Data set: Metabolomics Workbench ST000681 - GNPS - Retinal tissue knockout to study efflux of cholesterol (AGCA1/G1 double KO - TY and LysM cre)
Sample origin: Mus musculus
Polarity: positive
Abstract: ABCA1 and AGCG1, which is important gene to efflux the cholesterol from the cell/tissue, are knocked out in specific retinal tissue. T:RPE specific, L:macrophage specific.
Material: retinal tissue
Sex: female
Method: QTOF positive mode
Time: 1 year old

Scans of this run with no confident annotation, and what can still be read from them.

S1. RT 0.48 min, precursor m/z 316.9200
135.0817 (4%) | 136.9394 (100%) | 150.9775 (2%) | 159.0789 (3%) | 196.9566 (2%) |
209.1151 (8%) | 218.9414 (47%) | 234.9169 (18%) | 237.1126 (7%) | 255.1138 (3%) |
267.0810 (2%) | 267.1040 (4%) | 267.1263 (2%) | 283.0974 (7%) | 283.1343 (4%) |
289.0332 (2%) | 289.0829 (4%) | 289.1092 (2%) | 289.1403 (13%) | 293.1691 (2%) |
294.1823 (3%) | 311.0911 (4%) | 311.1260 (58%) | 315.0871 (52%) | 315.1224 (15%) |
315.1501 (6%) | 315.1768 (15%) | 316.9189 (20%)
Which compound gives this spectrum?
Likely salt cluster ion: C4H9O8PNaK2+.

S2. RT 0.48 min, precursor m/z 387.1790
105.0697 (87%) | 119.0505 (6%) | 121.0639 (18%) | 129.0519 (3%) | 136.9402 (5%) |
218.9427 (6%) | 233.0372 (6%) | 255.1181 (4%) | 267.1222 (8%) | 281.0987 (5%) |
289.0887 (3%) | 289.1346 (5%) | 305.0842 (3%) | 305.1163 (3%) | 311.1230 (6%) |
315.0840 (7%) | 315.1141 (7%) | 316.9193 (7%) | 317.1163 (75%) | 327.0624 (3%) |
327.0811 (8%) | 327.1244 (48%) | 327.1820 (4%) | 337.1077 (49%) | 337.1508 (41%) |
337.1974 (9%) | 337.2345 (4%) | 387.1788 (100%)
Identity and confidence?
[M+H]+ of C22H26O6; best candidate, uncertain: Cc1ccc(C2OC3COC(c4ccc(C)cc4)OC3C(C(O)CO)O2)cc1.
Assigned peaks: 105.0697 = C8H9+ | 121.0639 = C8H9O+ | 255.1181 = C20H15+ | 267.1222 = C14H19O5+ | 317.1163 = C21H17O3+ (loss of CH10O3) | 327.1244 = C19H19O5+ (loss of C3H8O) | 387.1788 = precursor
Possible structures for C22H26O6 [M+H]+ (probability): Cc1ccc(C2OC3COC(c4ccc(C)cc4)OC3C(C(O)CO)O2)cc1, p=0.52 | none of these, p=0.48

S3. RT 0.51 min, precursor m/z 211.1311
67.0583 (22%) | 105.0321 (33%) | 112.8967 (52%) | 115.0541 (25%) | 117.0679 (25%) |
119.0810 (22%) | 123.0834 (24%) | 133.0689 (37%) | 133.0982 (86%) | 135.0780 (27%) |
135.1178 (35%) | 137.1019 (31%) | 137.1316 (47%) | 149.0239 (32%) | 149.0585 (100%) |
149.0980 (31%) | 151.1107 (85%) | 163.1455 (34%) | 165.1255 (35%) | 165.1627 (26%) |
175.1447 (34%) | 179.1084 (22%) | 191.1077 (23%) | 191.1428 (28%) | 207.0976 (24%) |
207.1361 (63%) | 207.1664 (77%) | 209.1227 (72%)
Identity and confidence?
Neutral losses: CH2O2 to 165.1255, C2H4O2 to 151.1107.

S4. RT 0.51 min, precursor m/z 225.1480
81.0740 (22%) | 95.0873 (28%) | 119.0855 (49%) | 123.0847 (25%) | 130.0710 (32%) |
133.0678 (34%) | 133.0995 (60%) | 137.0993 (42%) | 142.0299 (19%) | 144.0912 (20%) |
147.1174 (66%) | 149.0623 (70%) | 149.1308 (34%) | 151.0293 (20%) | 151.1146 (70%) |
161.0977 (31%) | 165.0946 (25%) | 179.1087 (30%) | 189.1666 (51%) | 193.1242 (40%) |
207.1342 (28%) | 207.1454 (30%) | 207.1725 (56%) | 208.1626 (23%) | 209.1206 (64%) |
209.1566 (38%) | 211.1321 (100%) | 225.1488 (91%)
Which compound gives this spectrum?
Tentative composition C13H21O3+. Some main peaks are unassigned, so the spectrum may be mixed.

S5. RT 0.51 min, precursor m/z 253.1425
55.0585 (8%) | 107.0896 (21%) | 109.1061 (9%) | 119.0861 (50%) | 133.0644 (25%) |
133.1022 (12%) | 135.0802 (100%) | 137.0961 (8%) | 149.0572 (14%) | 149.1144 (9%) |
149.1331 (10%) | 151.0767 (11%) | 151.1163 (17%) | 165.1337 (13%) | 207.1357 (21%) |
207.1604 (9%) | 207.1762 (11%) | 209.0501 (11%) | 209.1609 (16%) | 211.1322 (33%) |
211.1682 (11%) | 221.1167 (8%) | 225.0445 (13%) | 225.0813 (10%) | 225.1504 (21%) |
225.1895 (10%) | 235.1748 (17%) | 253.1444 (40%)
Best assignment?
Tentative composition C14H21O4+. This spectrum alone may not be enough to confirm it.
Assigned peaks: 119.0861 = C9H11+ | 133.0644 = C9H9O+ | 133.1022 = C10H13+ | 135.0802 = C9H11O+ | 137.0961 = C9H13O+ | 149.1331 = C11H17+ | 211.1322 = C12H19O3+ (loss of C2H2O) | 221.1167 = C13H17O3+ (loss of CH4O) | 253.1444 = precursor

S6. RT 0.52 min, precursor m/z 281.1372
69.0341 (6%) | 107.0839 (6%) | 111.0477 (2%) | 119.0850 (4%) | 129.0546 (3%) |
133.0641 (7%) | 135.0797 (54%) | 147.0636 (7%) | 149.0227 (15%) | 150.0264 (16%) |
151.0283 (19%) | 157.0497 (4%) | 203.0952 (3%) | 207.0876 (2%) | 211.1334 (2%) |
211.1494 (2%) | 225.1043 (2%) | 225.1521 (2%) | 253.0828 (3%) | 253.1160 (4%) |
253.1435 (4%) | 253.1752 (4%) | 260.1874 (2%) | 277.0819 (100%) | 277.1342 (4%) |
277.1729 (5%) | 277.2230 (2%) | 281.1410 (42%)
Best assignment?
Tentative composition C15H21O5+. A better scan would help confirm this. Some main peaks are unassigned, so the spectrum may be mixed.

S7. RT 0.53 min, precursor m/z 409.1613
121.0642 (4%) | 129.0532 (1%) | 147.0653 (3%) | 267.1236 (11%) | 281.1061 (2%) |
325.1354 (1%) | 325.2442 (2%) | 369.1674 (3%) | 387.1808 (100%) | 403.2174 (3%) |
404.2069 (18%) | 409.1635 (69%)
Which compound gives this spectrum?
Tentative composition C22H26NaO6+. Another ion of the same compound would help confirm this. Some main peaks are unassigned, so the spectrum may be mixed.

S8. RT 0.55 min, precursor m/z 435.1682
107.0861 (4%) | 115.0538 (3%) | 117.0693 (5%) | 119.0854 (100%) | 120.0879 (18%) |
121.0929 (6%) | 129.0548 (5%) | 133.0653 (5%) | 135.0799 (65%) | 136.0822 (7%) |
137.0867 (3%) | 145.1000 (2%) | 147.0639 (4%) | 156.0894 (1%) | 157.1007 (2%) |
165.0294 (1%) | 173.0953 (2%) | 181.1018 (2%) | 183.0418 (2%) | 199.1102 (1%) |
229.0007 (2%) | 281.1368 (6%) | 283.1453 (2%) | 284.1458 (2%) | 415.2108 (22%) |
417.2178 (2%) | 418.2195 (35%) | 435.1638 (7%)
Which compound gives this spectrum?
By mass alone: 129.0548 C6H9O3+, 119.0854 C9H11+.

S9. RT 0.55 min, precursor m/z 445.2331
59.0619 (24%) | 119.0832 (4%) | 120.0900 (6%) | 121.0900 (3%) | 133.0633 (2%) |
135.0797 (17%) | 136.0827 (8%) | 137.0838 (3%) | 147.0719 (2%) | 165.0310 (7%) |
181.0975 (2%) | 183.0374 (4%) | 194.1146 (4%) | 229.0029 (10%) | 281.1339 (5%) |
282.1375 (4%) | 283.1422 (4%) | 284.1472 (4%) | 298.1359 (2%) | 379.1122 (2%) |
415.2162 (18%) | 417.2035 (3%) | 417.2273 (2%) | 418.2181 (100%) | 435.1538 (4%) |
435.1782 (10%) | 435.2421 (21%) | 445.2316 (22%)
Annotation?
Tentative composition C24H33N2O6+. Another ion of the same compound would help confirm this. Some main peaks are unassigned, so the spectrum may be mixed.

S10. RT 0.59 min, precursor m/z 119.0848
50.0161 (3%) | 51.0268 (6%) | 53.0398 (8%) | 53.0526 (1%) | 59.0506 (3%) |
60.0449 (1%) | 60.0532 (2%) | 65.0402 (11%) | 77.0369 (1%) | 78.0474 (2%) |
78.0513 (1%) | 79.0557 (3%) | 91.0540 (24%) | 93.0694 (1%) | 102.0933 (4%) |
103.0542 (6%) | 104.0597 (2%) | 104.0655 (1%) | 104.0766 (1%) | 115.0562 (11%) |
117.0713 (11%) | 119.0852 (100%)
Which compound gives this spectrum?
Neutral losses: C2H4 to 91.0540. By mass alone: 103.0542 C8H7+, 91.0540 C7H7+. Often a marker: 91.0540 (benzyl or tropylium); isomers are possible.

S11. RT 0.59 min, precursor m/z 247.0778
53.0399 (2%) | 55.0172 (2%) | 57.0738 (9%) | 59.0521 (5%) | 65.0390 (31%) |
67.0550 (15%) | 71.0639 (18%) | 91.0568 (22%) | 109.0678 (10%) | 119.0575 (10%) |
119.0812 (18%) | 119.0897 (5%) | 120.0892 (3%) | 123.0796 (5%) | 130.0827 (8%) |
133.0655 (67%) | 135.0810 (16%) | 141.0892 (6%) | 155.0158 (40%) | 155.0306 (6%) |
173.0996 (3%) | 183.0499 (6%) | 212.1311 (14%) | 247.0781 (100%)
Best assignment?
Tentative composition C14H15O2S+. Likely class: Benzene and substituted derivatives. A better scan would help confirm this.
Assigned peaks: 65.0390 = C5H5+ | 67.0550 = C5H7+ | 123.0796 = C8H11O+ | 133.0655 = C9H9O+ | 135.0810 = C9H11O+ | 155.0158 = C7H7O2S+ (loss of C7H8) | 247.0781 = precursor
Possible structures for C14H14O2S [M+H]+ (probability): 1-methyl-4-(4-methylphenyl)sulfonylbenzene, Cc1ccc(S(=O)(=O)c2ccc(C)cc2)cc1, p=0.24 | none of these, p=0.76

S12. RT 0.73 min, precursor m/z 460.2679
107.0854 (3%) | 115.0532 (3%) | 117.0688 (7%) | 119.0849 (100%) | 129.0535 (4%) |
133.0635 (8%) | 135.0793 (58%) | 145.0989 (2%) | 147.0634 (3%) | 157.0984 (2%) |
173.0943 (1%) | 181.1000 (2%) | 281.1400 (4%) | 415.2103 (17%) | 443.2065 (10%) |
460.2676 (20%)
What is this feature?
Neutral losses: C2H7N to 415.2103. By mass alone: 119.0849 C9H11+.

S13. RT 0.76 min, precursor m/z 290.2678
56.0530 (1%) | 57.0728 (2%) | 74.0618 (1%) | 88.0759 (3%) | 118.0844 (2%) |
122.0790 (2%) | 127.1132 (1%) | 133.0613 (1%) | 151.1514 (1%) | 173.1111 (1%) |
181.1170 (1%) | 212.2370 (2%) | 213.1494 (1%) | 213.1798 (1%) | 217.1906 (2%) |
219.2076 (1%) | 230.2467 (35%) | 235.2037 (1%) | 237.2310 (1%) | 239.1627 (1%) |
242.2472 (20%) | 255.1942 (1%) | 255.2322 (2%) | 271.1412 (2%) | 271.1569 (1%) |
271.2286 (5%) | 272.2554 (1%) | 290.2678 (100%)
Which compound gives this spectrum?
Ion formula C16H36NO3+; adduct and structure open. Likely class: Organonitrogen compounds. A better scan would help confirm this.
Assigned peaks: 88.0759 = C4H10NO+ | 212.2370 = C14H30N+ (loss of C2H6O3) | 230.2467 = C14H32NO+ (loss of C2H4O2) | 242.2472 = C15H32NO+ (loss of CH4O2) | 255.2322 = C16H31O2+ (loss of H2O + NH3) | 290.2678 = precursor
Possible structures for C16H35NO3 [M+H]+ (probability): N,N-bis(2-hydroxyethyl)dodecan-1-amine oxide, CCCCCCCCCCCC[N+]([O-])(CCO)CCO, p=0.30 | none of these, p=0.70

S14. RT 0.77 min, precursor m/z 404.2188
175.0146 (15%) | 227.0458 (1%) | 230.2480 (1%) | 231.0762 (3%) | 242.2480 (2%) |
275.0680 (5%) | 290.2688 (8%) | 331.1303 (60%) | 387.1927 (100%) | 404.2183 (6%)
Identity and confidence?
Reads as metal adduct ion.

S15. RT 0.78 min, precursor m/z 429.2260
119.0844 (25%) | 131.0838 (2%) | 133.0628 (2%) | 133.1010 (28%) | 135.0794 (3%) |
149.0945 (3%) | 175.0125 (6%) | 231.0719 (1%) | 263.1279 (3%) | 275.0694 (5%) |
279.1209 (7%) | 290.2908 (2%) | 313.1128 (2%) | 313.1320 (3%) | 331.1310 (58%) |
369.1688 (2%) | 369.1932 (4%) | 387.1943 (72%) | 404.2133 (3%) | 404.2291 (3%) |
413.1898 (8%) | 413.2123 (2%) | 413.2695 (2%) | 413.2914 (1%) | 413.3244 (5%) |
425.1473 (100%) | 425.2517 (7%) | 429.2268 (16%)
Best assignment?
Tentative composition C25H33O6+. A better scan would help confirm this. Some main peaks are unassigned, so the spectrum may be mixed.

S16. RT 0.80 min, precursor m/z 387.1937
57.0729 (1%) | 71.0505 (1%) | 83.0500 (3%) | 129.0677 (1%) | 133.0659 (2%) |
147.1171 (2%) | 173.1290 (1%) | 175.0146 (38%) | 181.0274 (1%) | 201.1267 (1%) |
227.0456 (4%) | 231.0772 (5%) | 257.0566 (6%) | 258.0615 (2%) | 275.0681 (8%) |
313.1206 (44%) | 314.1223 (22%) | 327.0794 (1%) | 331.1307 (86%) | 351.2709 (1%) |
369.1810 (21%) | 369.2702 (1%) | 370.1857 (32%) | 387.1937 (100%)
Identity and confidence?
Neutral losses: H2O to 369.1810, C4H8 to 331.1307. Tentative formulas, best first: C19H32O6P+ 0.79. If right, neutral C19H31O6P, [M+H]+. Under C19H32O6P+: assigned ions: 369.1810 C19H30O5P+, 331.1307 C15H24O6P+, 313.1206 C15H22O5P+, 275.0681 C11H16O6P+, 257.0566 C11H14O5P+, 231.0772 C10H16O4P+, 227.0456 C10H12O4P+, 175.0146 C6H8O4P+.

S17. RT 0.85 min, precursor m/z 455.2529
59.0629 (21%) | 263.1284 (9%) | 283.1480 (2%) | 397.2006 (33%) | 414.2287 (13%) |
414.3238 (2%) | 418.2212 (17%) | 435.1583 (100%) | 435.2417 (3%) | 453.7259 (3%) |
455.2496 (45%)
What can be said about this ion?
Tentative composition C26H35N2O5+. Another ion of the same compound would help confirm this.

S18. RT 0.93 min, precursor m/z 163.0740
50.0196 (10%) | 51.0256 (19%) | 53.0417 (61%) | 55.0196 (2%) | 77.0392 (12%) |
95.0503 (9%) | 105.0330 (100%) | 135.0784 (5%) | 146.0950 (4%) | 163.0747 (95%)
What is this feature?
Ion C10H11O2+, likely [M+H]+ of C10H10O2; structure open.
Assigned peaks: 77.0392 = C6H5+ (loss of C4H6O2) | 105.0330 = C7H5O+ (loss of C3H6O) | 163.0747 = precursor
Possible structures for C10H10O2 [M+H]+ (probability): Benzoylacetone, CC(=O)CC(=O)c1ccccc1, p=0.21 | cyclopropyl benzoate, O=C(OC1CC1)c1ccccc1, p=0.13 | 5-hex-2-ynylidenefuran-2-one, CCCC#CC=C1C=CC(=O)O1, p=0.06 | Allyl benzoate, C=CCOC(=O)c1ccccc1, p=0.06 | prop-1-en-2-yl benzoate, C=C(C)OC(=O)c1ccccc1, p=0.06 | none of these, p=0.48

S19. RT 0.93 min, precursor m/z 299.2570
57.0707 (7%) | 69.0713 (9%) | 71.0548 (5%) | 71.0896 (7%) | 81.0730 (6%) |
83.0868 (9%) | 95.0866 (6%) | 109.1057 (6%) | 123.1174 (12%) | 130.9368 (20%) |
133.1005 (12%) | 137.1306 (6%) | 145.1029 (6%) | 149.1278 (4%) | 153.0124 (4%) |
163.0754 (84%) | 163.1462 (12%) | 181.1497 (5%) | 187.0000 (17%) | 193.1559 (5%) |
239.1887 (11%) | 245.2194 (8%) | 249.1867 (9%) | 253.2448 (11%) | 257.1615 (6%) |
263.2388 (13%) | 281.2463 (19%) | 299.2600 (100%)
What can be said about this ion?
Neutral losses: H2O to 281.2463. Tentative formulas, best first: C18H35O3+ 0.76. Under C18H35O3+: main product ions: 281.2463 C18H33O2+, 133.1005 C10H13+, 123.1174 C9H15+, 57.0707 C4H9+.
